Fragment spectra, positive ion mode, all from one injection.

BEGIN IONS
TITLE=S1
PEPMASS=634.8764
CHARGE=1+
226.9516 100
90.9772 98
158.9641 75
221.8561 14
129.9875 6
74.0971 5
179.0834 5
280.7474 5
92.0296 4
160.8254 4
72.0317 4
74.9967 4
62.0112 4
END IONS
Reads as inorganic or metal-containing ion. (p = 0.80). Elutes at 12.5 min.

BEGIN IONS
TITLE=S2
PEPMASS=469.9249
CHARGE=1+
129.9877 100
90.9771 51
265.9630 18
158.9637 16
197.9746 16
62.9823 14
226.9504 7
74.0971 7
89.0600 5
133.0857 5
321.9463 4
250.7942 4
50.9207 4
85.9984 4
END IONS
Reads as inorganic or metal-containing ion. (p = 0.80). Elutes at 12.4 min.

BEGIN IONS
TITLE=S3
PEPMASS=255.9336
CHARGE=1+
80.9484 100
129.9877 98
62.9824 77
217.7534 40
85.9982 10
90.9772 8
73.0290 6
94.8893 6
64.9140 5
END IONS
Reads as inorganic or metal-containing ion. (p = 0.80). Elutes at 12.4 min.

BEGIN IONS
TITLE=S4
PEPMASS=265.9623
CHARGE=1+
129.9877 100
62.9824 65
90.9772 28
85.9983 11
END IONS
Reads as inorganic or metal-containing ion. (p = 0.80). Elutes at 12.4 min.

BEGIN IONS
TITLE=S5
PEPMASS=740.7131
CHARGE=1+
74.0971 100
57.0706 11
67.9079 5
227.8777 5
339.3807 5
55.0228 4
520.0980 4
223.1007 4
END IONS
Tentative composition C46H94NO5+. (p = 0.67). Elutes at 12.5 min.
Fragment ions: m/z 57.0706 C4H9+

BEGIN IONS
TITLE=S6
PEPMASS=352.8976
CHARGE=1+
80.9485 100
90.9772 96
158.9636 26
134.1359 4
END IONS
Reads as inorganic or metal-containing ion. (p = 0.80). Elutes at 12.5 min.

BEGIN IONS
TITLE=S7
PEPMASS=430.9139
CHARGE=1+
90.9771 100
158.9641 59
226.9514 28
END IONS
Reads as salt cluster ion (C6H6O12Na7+). (p = 0.84). Elutes at 12.5 min.

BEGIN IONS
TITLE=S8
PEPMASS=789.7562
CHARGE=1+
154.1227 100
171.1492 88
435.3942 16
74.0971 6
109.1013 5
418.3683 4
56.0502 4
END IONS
By mass alone: 109.1013 C8H13+, 74.0971 C4H12N+. No formula scored well. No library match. Elutes at 12.5 min.

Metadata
Source given for the study: environmental samples
Instrument: Q Exactive
Setting: CTD cast seawater
Method: LC-MS/MS positive mode, Q Exactive
Material: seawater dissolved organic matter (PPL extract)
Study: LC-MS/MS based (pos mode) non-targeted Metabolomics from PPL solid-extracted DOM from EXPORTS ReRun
Tags: dom, EXPORTS, Marine Metabolomics
